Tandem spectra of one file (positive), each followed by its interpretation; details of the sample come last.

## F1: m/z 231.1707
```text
84.0810;8 <C5H10N+>
86.0966;84 <C5H12N+>
129.1023;10 <C6H13N2O+>
132.1020;100 <C6H14NO2+>
185.1650;27 <C10H21N2O+>
213.1603;3
231.1706;88 <C11H23N2O3+ (precursor)>
```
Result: Ion C11H23N2O3+, likely [M+H]+ of C11H22N2O3; structure open. Class: Carboxylic acids and derivatives. (p = 0.99). Retention time: 1.5 min.
Chance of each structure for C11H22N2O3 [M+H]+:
  Valylleucine, CC(C)CC(NC(=O)C(N)C(C)C)C(=O)O: 0.25
  ValylIsoleucine, CCC(C)C(NC(=O)C(N)C(C)C)C(=O)O: 0.11
  Leucylvaline, CC(C)CC(N)C(=O)NC(C(=O)O)C(C)C: 0.04
  something else: 0.60

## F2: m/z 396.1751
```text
84.0446;3
86.0967;7 <C5H12N+>
102.0552;11 <C4H8NO2+>
120.0809;100 <C8H10N+>
136.0759;13 <C8H10NO+>
165.0550;2
169.0971;4
182.0810;3
186.0916;10 <C12H12NO+>
187.1074;5 <C8H15N2O3+>
213.0874;12 <C9H13N2O4+>
215.1036;2
231.0968;12 <C9H15N2O5+>
249.1241;40 <C13H17N2O3+>
249.1592;4 <C14H21N2O2+>
277.1187;20 <C14H17N2O4+>
378.1659;4 <C18H24N3O6+>
```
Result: Tentatively Phe-Glu-Thr, CC(O)C(NC(=O)C(CCC(=O)O)NC(=O)C(N)Cc1ccccc1)C(=O)O or a related isomer (C18H25N3O7, [M+H]+). (p = 0.52). Retention time: 1.5 min.
Chance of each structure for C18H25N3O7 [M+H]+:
  Phe-Glu-Thr, CC(O)C(NC(=O)C(CCC(=O)O)NC(=O)C(N)Cc1ccccc1)C(=O)O: 0.40
  Glu-Phe-Thr, CC(O)C(NC(=O)C(Cc1ccccc1)NC(=O)C(N)CCC(=O)O)C(=O)O: 0.20
  something else: 0.40

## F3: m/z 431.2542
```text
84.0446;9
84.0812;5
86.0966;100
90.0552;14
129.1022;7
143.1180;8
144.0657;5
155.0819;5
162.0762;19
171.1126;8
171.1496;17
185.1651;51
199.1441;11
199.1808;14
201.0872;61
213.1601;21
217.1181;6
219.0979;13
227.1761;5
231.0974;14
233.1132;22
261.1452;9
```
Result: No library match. Ranked ion formulas (unconfirmed): C24H35N2O5+ (score 0.49, explains 100%). By mass alone: 171.1496 C9H19N2O+, 155.0819 C7H11N2O2+, 144.0657 C6H10NO3+, 143.1180 C7H15N2O+, 90.0552 C3H8NO2+, 86.0966 C5H12N+, 84.0446 C4H6NO+. Retention time: 1.6 min.

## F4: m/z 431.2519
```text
84.0445;7 <C4H6NO+>
86.0966;100 <C5H12N+>
90.0552;9 <C3H8NO2+>
129.1024;6 <C6H13N2O+>
143.1179;20 <C7H15N2O+>
144.0657;5 <C6H10NO3+>
148.0607;10 <C5H10NO4+>
162.0764;13 <C6H12NO4+>
171.1129;17 <C8H15N2O2+>
171.1493;13 <C9H19N2O+>
185.1298;5
185.1649;41 <C10H21N2O+>
199.1443;8 <C10H19N2O2+>
199.1808;8 <C11H23N2O+>
201.0871;44 <C8H13N2O4+>
213.1599;17 <C11H21N2O2+>
215.1393;5 <C10H19N2O3+>
217.1185;16 <C9H17N2O4+>
219.0978;7 <C8H15N2O5+>
233.1134;14 <C9H17N2O5+>
243.1336;5 <C11H19N2O4+>
261.1445;23 <C11H21N2O5+>
```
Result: Ion C19H35N4O7+, likely [M+H]+ of C19H34N4O7; structure open. Class: Polypeptides. This scan alone may not settle the call. (p = 0.87). Retention time: 1.6 min.

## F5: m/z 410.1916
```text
84.0446;15 <C4H6NO+>
84.0811;4
86.0965;6 <C5H12N+>
102.0551;30 <C4H8NO2+>
120.0809;6 <C8H10N+>
121.0841;6
129.1021;7 <C6H13N2O+>
136.0758;21 <C8H10NO+>
143.1177;4 <C7H15N2O+>
156.1022;3
165.0546;10 <C9H9O3+>
166.0873;2
182.0812;30 <C9H12NO3+>
183.1131;7 <C9H15N2O2+>
201.1235;100 <C9H17N2O3+>
227.0861;3
229.1187;69 <C10H17N2O4+>
247.1082;19 <C13H15N2O3+>
293.1137;28 <C14H17N2O5+>
311.1255;5 <C14H19N2O6+>
329.1325;3
```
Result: Tentatively Glu-Val-Tyr, CC(C)C(NC(=O)C(N)CCC(=O)O)C(=O)NC(Cc1ccc(O)cc1)C(=O)O or a related isomer (C19H27N3O7, [M+H]+). Class: Polypeptides. (p = 0.52). Retention time: 1.6 min.
Chance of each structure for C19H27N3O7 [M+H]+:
  Val-Glu-Tyr, CC(C)C(N)C(=O)NC(CCC(=O)O)C(=O)NC(Cc1ccc(O)cc1)C(=O)O: 0.27
  Glu-Val-Tyr, CC(C)C(NC(=O)C(N)CCC(=O)O)C(=O)NC(Cc1ccc(O)cc1)C(=O)O: 0.07
  something else: 0.66

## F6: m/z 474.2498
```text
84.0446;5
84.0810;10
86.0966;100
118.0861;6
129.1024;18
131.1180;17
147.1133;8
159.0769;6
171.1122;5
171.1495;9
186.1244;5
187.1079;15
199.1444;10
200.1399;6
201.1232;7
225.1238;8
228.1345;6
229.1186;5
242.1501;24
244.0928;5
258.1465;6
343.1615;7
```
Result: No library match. Formula: undetermined. By mass alone: 171.1495 C9H19N2O+, 159.0769 C6H11N2O3+, 147.1133 C6H15N2O2+, 131.1180 C6H15N2O+, 129.1024 C6H13N2O+, 118.0861 C5H12NO2+, 86.0966 C5H12N+, 84.0810 C5H10N+. Retention time: 1.6 min.

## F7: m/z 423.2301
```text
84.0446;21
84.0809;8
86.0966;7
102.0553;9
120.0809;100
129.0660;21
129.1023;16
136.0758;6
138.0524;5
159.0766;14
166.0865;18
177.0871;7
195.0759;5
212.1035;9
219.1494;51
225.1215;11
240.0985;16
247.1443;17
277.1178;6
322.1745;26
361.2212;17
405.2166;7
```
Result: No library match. Ranked ion formulas (unconfirmed): C25H31N2O4+ (score 0.10, explains 80%). By mass alone: 159.0766 C6H11N2O3+, 136.0758 C8H10NO+, 129.1023 C6H13N2O+, 129.0660 C5H9N2O2+, 120.0809 C8H10N+, 102.0553 C4H8NO2+, 86.0966 C5H12N+, 84.0809 C5H10N+, 84.0446 C4H6NO+. Retention time: 1.6 min.

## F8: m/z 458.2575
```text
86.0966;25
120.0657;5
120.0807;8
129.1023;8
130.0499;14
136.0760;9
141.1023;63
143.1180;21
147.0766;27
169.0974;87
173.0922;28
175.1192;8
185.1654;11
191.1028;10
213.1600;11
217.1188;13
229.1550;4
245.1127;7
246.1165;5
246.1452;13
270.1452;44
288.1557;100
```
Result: Best ion formula, uncertain: C23H40NO6S+. The call may need more than this one scan. Much of the strong signal is not assigned to this ion. Retention time: 1.7 min.

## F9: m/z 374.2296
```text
84.0809;2
86.0966;100 <C5H12N+>
129.1023;3
130.0501;2
148.0606;10 <C5H10NO4+>
199.1806;53 <C11H23N2O+>
227.1757;21 <C12H23N2O2+>
261.1449;11 <C11H21N2O5+>
```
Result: Tentatively Ile-Ile-Glu, CCC(C)C(N)C(=O)NC(C(=O)NC(CCC(=O)O)C(=O)O)C(C)CC or a related isomer (C17H31N3O6, [M+H]+). (p = 0.51). Retention time: 1.7 min.
Chance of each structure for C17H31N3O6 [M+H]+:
  Ile-Ile-Glu, CCC(C)C(N)C(=O)NC(C(=O)NC(CCC(=O)O)C(=O)O)C(C)CC: 0.17
  Leu-Leu-Glu, CC(C)CC(N)C(=O)NC(CC(C)C)C(=O)NC(CCC(=O)O)C(=O)O: 0.10
  Ile-Leu-Glu, CCC(C)C(N)C(=O)NC(CC(C)C)C(=O)NC(CCC(=O)O)C(=O)O: 0.07
  Leu-Ile-Glu, CCC(C)C(NC(=O)C(N)CC(C)C)C(=O)NC(CCC(=O)O)C(=O)O: 0.05
  something else: 0.61

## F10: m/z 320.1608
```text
84.0809;2
86.0966;4
120.0809;31 <C8H10N+>
173.0923;100 <C7H13N2O3+>
217.1340;10 <C13H17N2O+>
245.1289;9 <C14H17N2O2+>
320.1614;12 <C16H22N3O4+ (precursor)>
```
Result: Likely Phe-Pro-Gly, NC(Cc1ccccc1)C(=O)N1CCCC1C(=O)NCC(=O)O or a close isomer (C16H21N3O4, [M+H]+). Class: Carboxylic acids and derivatives. (p = 0.81). Retention time: 1.7 min.
Chance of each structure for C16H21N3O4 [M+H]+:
  Phe-Pro-Gly, NC(Cc1ccccc1)C(=O)N1CCCC1C(=O)NCC(=O)O: 0.81
  something else: 0.19

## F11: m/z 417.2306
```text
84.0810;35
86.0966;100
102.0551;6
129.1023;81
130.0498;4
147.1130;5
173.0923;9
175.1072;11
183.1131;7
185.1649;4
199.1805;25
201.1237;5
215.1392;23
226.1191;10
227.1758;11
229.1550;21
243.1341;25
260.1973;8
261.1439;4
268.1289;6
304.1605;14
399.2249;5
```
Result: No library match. Formula: undetermined. By mass alone: 173.0923 C7H13N2O3+, 129.1023 C6H13N2O+, 102.0551 C4H8NO2+, 86.0966 C5H12N+, 84.0810 C5H10N+. Retention time: 1.7 min.

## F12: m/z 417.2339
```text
84.0810;33 <C5H10N+>
86.0966;100 <C5H12N+>
88.0393;4 <C3H6NO2+>
102.0550;5 <C4H8NO2+>
129.1023;77 <C6H13N2O+>
173.0922;8 <C7H13N2O3+>
175.1074;14 <C7H15N2O3+>
183.1131;8 <C9H15N2O2+>
199.1806;18 <C11H23N2O+>
201.1239;6 <C9H17N2O3+>
211.1079;4 <C10H15N2O3+>
215.1393;25 <C10H19N2O3+>
226.1190;8 <C10H16N3O3+>
227.1754;9 <C12H23N2O2+>
229.1550;22 <C11H21N2O3+>
243.1342;29 <C11H19N2O4+>
260.1970;8 <C12H26N3O3+>
261.1451;4 <C11H21N2O5+>
268.1286;7 <C12H18N3O4+>
286.1405;4
304.1607;13
399.2243;5 <C18H31N4O6+>
```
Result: Ion C18H33N4O7+, likely [M+H]+ of C18H32N4O7; structure open. (p = 0.76). Retention time: 1.7 min.

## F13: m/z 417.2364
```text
84.0809;13 <C5H10N+>
86.0966;100 <C5H12N+>
102.0550;9 <C4H8NO2+>
129.1023;33 <C6H13N2O+>
130.1062;5
143.1180;11 <C7H15N2O+>
157.1337;8 <C8H17N2O+>
162.0763;6 <C6H12NO4+>
171.1129;8 <C8H15N2O2+>
173.0920;5 <C7H13N2O3+>
175.1071;21 <C7H15N2O3+>
183.1130;16 <C9H15N2O2+>
189.1234;6 <C8H17N2O3+>
199.1804;8 <C11H23N2O+>
201.1235;10 <C9H17N2O3+>
211.1082;6 <C10H15N2O3+>
215.1392;38 <C10H19N2O3+>
229.1191;16 <C10H17N2O4+>
229.1546;26 <C11H21N2O3+>
233.1134;8 <C9H17N2O5+>
243.1342;45 <C11H19N2O4+>
304.1619;26
```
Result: Ion C18H33N4O7+, likely [M+H]+ of C18H32N4O7; structure open. (p = 0.72). Retention time: 1.7 min.

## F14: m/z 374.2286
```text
84.0809;2
86.0966;100 <C5H12N+>
87.0998;3
129.1024;2
130.0500;3
148.0606;13 <C5H10NO4+>
199.1806;55 <C11H23N2O+>
200.1841;3
227.1756;20 <C12H23N2O2+>
261.1446;12 <C11H21N2O5+>
```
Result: Tentatively Ile-Ile-Glu, CCC(C)C(N)C(=O)NC(C(=O)NC(CCC(=O)O)C(=O)O)C(C)CC or a related isomer (C17H31N3O6, [M+H]+). (p = 0.51). Retention time: 1.8 min.
Chance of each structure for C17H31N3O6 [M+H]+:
  Ile-Ile-Glu, CCC(C)C(N)C(=O)NC(C(=O)NC(CCC(=O)O)C(=O)O)C(C)CC: 0.17
  Leu-Leu-Glu, CC(C)CC(N)C(=O)NC(CC(C)C)C(=O)NC(CCC(=O)O)C(=O)O: 0.10
  Ile-Leu-Glu, CCC(C)C(N)C(=O)NC(CC(C)C)C(=O)NC(CCC(=O)O)C(=O)O: 0.07
  Leu-Ile-Glu, CCC(C)C(NC(=O)C(N)CC(C)C)C(=O)NC(CCC(=O)O)C(=O)O: 0.05
  something else: 0.61

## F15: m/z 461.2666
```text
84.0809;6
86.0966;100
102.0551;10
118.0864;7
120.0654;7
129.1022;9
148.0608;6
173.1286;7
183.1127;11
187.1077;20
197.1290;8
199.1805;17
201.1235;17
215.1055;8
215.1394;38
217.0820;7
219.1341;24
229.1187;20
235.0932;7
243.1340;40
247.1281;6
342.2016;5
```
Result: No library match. Ranked ion formulas (unconfirmed): C25H37N2O6+ (score 0.24, explains 96%). By mass alone: 120.0654 C4H10NO3+, 118.0864 C5H12NO2+, 102.0551 C4H8NO2+, 86.0966 C5H12N+, 84.0809 C5H10N+. Retention time: 1.8 min.

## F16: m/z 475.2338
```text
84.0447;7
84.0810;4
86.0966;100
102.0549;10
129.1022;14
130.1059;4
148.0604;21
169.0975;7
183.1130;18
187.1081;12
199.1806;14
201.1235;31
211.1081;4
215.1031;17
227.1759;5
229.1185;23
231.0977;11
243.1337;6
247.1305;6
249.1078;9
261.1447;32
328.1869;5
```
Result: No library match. Formula: undetermined. By mass alone: 169.0975 C8H13N2O2+, 102.0549 C4H8NO2+, 86.0966 C5H12N+, 84.0447 C4H6NO+. Retention time: 1.8 min.

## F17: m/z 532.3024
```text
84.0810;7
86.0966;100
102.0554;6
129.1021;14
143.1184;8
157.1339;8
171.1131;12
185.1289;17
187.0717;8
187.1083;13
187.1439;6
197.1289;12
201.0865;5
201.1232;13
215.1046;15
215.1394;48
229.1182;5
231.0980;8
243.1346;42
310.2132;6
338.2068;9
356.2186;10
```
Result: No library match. Ranked ion formulas (unconfirmed): C28H42N3O7+ (score 0.49, explains 100%). By mass alone: 171.1131 C8H15N2O2+, 157.1339 C8H17N2O+, 143.1184 C7H15N2O+, 102.0554 C4H8NO2+, 86.0966 C5H12N+, 84.0810 C5H10N+. Retention time: 1.9 min.

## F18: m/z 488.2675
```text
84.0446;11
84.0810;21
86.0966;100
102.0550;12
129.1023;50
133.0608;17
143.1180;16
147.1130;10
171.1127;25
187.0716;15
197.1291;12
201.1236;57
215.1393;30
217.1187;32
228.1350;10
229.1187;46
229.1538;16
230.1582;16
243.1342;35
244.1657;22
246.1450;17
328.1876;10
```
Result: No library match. Formula: undetermined. By mass alone: 147.1130 C6H15N2O2+, 143.1180 C7H15N2O+, 129.1023 C6H13N2O+, 102.0550 C4H8NO2+, 86.0966 C5H12N+, 84.0810 C5H10N+, 84.0446 C4H6NO+. Retention time: 1.9 min.

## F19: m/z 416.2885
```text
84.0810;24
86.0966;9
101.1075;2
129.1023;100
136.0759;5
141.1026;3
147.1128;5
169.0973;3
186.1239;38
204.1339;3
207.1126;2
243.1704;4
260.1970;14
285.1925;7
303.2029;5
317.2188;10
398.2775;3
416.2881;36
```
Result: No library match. Ranked ion formulas (unconfirmed): C19H38N5O5+ (score 0.37, explains 100%). By mass alone: 147.1128 C6H15N2O2+, 136.0759 C8H10NO+, 129.1023 C6H13N2O+, 86.0966 C5H12N+, 84.0810 C5H10N+. Retention time: 1.9 min.

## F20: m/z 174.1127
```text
86.0965;100 <C5H12N+>
128.1069;51 <C7H14NO+>
132.1019;19 <C6H14NO2+>
```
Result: Tentatively N-acetyl-l-leucine, CC(=O)NC(CC(C)C)C(=O)O or a related isomer (C8H15NO3, [M+H]+). Class: Carboxylic acids and derivatives. (p = 0.63). Retention time: 1.9 min.
Chance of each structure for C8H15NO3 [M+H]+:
  N-acetyl-l-leucine, CC(=O)NC(CC(C)C)C(=O)O: 0.63
  N-Acetyl-allo-isoleucine, CCC(C)C(NC(C)=O)C(=O)O: 0.06
  N-acetyl-d-norleucine, CCCCC(NC(C)=O)C(=O)O: 0.06
  something else: 0.25

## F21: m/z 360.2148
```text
84.0446;16 <C4H6NO+>
86.0966;95 <C5H12N+>
102.0550;19 <C4H8NO2+>
104.0528;5
110.0714;12 <C5H8N3+>
116.0707;29 <C5H10NO2+>
118.0863;9 <C5H12NO2+>
132.1020;95 <C6H14NO2+>
138.0914;11 <C8H12NO+>
143.1180;6 <C7H15N2O+>
155.1180;6 <C8H15N2O+>
156.1022;12 <C8H14NO2+>
169.1337;27 <C9H17N2O+>
183.1130;100 <C9H15N2O2+>
197.1286;6 <C10H17N2O2+>
201.1235;94 <C9H17N2O3+>
211.1079;20 <C10H15N2O3+>
215.1393;8 <C10H19N2O3+>
217.1371;21
229.1185;19 <C10H17N2O4+>
231.1706;6 <C11H23N2O3+>
245.1320;6
```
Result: Tentatively Glu-Val-Ile, CCC(C)C(NC(=O)C(NC(=O)C(N)CCC(=O)O)C(C)C)C(=O)O or a related isomer (C16H29N3O6, [M+H]+). (p = 0.52). Retention time: 1.9 min.
Chance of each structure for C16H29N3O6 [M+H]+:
  Glu-Val-Ile, CCC(C)C(NC(=O)C(NC(=O)C(N)CCC(=O)O)C(C)C)C(=O)O: 0.25
  Glu-Val-Leu, CC(C)CC(NC(=O)C(NC(=O)C(N)CCC(=O)O)C(C)C)C(=O)O: 0.13
  something else: 0.62

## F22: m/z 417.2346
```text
86.0966;100 <C5H12N+>
110.0714;17 <C5H8N3+>
129.1023;25 <C6H13N2O+>
132.1021;67 <C6H14NO2+>
143.1179;14 <C7H15N2O+>
157.0974;21 <C7H13N2O2+>
157.1338;19 <C8H17N2O+>
159.0766;20 <C6H11N2O3+>
171.1129;69 <C8H15N2O2+>
173.1287;35 <C8H17N2O2+>
185.0924;30 <C8H13N2O3+>
187.0713;27 <C7H11N2O4+>
187.1080;24 <C8H15N2O3+>
199.1079;55 <C9H15N2O3+>
201.1236;66 <C9H17N2O3+>
203.1394;44 <C9H19N2O3+>
215.1029;55 <C9H15N2O4+>
219.1345;51 <C9H19N2O4+>
229.1191;26 <C10H17N2O4+>
286.1399;39 <C12H20N3O5+>
316.1870;54 <C14H26N3O5+>
417.2359;80 <C18H33N4O7+ (precursor)>
```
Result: Ion C18H33N4O7+, likely [M+H]+ of C18H32N4O7; structure open. (p = 0.71). Retention time: 2.0 min.

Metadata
Organism: Bacillus subtilis
MS platform: Q Exactive
Study design: Bacillus subtilis variants recovered before (pre-ST) and after (post-ST) coculture with the soil fungus Setophoma terrestris were profiled by LC-MS/MS. The study asks how the metabolome changed, notably lipopeptides, and what drives the gain of antifungal activity. Many runs here (Bsub4_N) are bioactivity-guided fractions.
Project: Bacillus-Fungus interaction IV
Repository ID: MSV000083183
